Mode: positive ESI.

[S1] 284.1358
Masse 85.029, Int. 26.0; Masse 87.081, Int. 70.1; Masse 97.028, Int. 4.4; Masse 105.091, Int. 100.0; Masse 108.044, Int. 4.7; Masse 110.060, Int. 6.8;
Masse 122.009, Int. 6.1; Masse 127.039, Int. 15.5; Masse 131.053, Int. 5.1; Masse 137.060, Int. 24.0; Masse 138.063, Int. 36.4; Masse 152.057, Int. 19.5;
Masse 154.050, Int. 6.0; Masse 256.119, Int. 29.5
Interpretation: Fragments with one fitting formula: 110.060 C6H8NO+, 105.091 C5H13O2+, 87.081 C5H11O+, 85.029 C4H5O2+. Observed at 0.5 min.

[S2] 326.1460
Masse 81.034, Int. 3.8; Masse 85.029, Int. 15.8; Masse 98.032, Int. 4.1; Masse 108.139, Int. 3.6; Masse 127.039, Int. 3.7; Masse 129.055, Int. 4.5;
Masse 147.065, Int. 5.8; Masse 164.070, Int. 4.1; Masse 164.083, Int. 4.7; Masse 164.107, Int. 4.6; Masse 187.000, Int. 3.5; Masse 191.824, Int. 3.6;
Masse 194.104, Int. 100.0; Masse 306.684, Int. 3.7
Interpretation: Precursor loses C5H8O4 to 194.104. Fragments with one fitting formula: 147.065 C6H11O4+, 85.029 C4H5O2+. Observed at 0.6 min.

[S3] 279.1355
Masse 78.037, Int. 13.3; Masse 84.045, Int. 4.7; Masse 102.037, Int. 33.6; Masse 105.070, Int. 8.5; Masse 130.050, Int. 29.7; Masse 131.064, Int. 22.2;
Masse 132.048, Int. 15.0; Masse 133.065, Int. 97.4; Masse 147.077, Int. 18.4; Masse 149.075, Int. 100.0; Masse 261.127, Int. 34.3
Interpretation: Fragments with one fitting formula: 147.077 C5H11N2O3+, 130.050 C5H8NO3+, 105.070 C8H9+. Observed at 1.5 min.

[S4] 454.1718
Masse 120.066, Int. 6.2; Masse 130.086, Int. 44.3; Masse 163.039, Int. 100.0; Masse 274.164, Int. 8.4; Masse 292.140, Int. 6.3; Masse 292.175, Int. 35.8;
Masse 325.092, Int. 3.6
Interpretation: Ion C21H28NO10+, likely [M+H]+ of C21H27NO10; structure open. Class: Cinnamic acids and derivatives. Observed at 2.1 min.

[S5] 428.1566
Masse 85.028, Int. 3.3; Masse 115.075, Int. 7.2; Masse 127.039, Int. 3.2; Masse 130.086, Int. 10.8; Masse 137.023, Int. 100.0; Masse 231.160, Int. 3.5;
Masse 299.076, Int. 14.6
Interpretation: Ion C19H26NO10+, likely [M+H]+ of C19H25NO10; structure open. Observed at 2.1 min.

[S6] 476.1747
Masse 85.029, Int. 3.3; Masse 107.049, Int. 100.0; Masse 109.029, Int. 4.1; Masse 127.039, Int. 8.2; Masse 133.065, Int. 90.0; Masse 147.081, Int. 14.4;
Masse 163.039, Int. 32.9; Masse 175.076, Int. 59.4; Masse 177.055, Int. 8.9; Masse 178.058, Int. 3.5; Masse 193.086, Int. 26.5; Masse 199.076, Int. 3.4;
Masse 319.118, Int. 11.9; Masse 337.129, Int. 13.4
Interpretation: Tentative composition C20H30NO12+. Observed at 2.3 min.

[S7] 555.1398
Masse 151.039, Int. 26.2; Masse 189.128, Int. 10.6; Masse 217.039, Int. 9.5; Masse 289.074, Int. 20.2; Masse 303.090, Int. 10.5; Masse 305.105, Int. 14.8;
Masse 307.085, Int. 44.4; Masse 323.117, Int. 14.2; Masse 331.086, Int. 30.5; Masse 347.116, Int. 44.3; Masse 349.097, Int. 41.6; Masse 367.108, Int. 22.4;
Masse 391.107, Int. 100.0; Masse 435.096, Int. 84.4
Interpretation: Candidate ion formulas, none certain: C22H27N4O11S+ (score 0.21, explains 94%). Observed at 2.9 min.

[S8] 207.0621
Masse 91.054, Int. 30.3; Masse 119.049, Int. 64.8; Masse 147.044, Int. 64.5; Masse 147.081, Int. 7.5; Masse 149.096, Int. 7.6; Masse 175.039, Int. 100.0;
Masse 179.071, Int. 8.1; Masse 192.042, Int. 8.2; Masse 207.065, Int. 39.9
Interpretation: Fragments with one fitting formula: 91.054 C7H7+. Observed at 3.0 min.

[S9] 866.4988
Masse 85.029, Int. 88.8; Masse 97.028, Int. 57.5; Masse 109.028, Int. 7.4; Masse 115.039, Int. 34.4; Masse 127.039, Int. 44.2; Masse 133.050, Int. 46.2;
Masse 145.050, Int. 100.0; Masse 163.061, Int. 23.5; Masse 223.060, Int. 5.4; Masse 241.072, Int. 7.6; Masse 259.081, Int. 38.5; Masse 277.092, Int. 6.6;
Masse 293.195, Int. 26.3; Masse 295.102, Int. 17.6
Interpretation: Likely CCCCCCCCOC1OC(COC2OCC(O)C(O)C2O)C(O)C(O)C1O or a close isomer (C19H36O10, [2M+NH4]+). Class: Fatty Acyls. Another ion of the same compound would help confirm this. Observed at 3.1 min.

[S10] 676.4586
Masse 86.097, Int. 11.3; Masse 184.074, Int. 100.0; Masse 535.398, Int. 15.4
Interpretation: Tentative composition C35H67NO9P+. Observed at 5.3 min.

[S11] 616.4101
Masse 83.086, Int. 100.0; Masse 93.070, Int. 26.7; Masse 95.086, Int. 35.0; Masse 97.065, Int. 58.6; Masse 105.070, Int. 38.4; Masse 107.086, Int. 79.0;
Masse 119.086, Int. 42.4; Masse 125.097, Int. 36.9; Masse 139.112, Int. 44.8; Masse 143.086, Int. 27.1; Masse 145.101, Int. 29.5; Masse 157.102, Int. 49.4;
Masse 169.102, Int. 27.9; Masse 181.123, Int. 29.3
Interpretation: Fragments with one fitting formula: 157.102 C12H13+, 139.112 C9H15O+, 107.086 C8H11+, 97.065 C6H9O+, 83.086 C6H11+. Observed at 5.4 min.

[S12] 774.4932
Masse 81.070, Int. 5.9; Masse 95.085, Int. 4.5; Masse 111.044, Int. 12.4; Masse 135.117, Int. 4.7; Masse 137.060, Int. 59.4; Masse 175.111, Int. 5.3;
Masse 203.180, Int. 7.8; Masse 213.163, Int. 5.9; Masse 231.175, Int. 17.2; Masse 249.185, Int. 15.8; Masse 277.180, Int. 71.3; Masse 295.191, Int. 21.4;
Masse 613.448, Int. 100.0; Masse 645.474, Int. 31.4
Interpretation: Fragments with one fitting formula: 111.044 C6H7O2+, 81.070 C6H9+. Observed at 6.1 min.

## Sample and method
Species: Cucumis melo
Acquired on: Q Exactive
Treatment: Pseudomonas 1606 and 3610 together
Material: leaf 1
Dataset: bacterized plants
Keywords: Bacterized plants
